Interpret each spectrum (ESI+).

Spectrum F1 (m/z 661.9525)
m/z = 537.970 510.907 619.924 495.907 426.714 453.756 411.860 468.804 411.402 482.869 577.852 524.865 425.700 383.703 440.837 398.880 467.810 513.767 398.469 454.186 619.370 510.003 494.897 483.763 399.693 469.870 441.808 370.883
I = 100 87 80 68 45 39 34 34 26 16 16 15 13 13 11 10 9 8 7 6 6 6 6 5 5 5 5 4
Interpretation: Likely inorganic or metal-containing ion. Confidence 0.65. Elutes at 49.6 min.

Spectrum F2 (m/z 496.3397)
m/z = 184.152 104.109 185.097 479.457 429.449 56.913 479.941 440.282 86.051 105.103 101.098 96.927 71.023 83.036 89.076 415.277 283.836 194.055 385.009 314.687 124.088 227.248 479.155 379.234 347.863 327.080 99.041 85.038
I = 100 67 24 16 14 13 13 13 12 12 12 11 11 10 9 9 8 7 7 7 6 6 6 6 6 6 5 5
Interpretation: Ion formula C24H51NO7P+; adduct and structure open. This scan alone may not settle the call. Much of the strong signal is not assigned to this ion. Elutes at 49.6 min.

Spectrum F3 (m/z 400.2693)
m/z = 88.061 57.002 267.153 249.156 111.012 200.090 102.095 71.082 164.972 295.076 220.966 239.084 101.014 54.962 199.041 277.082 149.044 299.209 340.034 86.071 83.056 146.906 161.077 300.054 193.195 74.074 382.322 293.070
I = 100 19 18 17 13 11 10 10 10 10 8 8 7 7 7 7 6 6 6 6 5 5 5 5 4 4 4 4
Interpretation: Best ion formula, uncertain: C21H38NO6+. This scan alone may not settle the call. Elutes at 49.6 min.

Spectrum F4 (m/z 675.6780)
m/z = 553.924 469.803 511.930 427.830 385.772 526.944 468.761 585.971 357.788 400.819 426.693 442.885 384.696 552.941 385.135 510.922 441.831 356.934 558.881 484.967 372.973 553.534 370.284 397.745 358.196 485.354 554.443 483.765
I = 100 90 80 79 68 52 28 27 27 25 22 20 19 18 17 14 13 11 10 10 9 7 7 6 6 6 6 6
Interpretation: Likely inorganic or metal-containing ion. Confidence 0.65. Elutes at 49.6 min.

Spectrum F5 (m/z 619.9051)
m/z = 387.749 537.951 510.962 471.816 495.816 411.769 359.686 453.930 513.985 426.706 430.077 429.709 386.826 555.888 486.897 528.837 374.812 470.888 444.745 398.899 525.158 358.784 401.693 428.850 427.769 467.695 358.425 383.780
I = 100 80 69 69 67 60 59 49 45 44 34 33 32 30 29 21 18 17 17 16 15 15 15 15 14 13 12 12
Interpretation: Likely inorganic or metal-containing ion. Confidence 0.65. Elutes at 49.6 min.

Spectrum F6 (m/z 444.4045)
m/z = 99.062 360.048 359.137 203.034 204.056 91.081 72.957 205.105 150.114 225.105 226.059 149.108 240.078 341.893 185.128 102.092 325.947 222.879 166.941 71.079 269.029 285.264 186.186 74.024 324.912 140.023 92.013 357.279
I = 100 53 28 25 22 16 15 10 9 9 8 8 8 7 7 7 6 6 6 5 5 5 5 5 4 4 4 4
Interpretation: Best ion formula, uncertain: C26H54NO4+. Much of the strong signal is not assigned to this ion. Elutes at 49.6 min.

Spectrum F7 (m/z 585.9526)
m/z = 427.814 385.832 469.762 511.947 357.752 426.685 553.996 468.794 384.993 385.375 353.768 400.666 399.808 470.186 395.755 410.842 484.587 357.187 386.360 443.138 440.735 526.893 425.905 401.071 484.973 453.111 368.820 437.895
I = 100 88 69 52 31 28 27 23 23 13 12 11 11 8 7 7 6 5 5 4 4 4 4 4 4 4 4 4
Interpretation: Likely inorganic or metal-containing ion. Confidence 0.65. Elutes at 49.6 min.

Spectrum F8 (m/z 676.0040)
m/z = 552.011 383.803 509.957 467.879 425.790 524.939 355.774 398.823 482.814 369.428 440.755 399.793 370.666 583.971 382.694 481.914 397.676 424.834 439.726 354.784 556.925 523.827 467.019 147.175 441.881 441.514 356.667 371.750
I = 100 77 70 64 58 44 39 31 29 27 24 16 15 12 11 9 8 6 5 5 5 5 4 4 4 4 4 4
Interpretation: Likely inorganic or metal-containing ion. Confidence 0.65. Elutes at 49.6 min.

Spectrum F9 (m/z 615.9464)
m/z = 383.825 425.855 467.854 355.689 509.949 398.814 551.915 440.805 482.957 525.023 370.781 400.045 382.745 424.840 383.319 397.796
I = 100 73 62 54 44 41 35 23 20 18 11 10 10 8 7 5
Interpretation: Likely inorganic or metal-containing ion. Confidence 0.65. Elutes at 49.6 min.

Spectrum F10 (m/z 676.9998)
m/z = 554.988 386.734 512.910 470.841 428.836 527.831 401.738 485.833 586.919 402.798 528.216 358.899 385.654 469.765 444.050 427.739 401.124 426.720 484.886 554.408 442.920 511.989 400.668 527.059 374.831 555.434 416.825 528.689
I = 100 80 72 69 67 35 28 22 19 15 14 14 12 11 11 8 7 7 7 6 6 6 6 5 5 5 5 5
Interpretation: Likely inorganic or metal-containing ion. Confidence 0.65. Elutes at 49.6 min.

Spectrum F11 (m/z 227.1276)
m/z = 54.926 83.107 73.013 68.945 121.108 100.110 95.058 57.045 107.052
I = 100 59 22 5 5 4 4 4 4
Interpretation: Ion formula C12H19O4+; adduct and structure open. This scan alone may not settle the call. Much of the strong signal is not assigned to this ion. Elutes at 49.6 min.

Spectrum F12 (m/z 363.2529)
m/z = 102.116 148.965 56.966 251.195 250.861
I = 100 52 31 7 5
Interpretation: Best ion formula, uncertain: C22H35O4+. Much of the strong signal is not assigned to this ion. Elutes at 49.6 min.

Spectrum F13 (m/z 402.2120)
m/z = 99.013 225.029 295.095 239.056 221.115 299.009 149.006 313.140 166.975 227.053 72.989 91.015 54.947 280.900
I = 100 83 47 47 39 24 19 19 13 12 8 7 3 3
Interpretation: Likely siloxane background ion. This scan alone may not settle the call. Confidence 0.93. Elutes at 49.6 min.

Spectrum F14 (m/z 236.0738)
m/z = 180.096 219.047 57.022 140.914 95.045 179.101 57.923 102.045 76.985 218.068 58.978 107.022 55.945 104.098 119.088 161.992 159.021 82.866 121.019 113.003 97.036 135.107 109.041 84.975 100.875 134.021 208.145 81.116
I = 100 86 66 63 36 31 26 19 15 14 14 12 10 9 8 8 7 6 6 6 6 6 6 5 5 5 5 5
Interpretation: Best ion formula, uncertain: C12H14NO2S+. Elutes at 49.6 min.

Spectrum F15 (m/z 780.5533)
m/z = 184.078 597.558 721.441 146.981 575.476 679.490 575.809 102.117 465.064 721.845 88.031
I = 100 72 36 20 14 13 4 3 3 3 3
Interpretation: Best ion formula, uncertain: C44H79NO8P+. Elutes at 49.6 min.

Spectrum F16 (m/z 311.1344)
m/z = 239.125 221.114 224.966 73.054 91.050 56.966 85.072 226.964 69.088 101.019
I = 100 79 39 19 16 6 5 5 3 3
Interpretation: Likely siloxane background ion. This scan alone may not settle the call. Confidence 0.93. Elutes at 49.6 min.

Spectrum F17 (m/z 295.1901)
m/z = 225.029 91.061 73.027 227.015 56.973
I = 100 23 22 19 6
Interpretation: Best ion formula, uncertain: C17H27O4+. This ion alone may not settle the call. Much of the strong signal is not assigned to this ion. Elutes at 49.6 min.

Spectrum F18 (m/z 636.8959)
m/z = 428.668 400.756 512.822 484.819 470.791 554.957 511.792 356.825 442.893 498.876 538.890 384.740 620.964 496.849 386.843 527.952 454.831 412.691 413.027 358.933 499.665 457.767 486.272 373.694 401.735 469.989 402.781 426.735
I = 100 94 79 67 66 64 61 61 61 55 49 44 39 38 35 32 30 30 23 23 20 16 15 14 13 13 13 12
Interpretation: Likely inorganic or metal-containing ion. Confidence 0.65. Elutes at 49.6 min.

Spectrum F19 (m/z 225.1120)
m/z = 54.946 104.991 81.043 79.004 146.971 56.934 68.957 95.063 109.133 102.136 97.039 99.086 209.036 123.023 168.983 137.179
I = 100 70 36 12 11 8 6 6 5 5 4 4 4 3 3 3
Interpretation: Ion formula C12H17O4+; adduct and structure open. This scan alone may not settle the call. Elutes at 49.6 min.

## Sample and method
Organism: Homo sapiens
Mass spectrometer: Orbitrap Eclipse
This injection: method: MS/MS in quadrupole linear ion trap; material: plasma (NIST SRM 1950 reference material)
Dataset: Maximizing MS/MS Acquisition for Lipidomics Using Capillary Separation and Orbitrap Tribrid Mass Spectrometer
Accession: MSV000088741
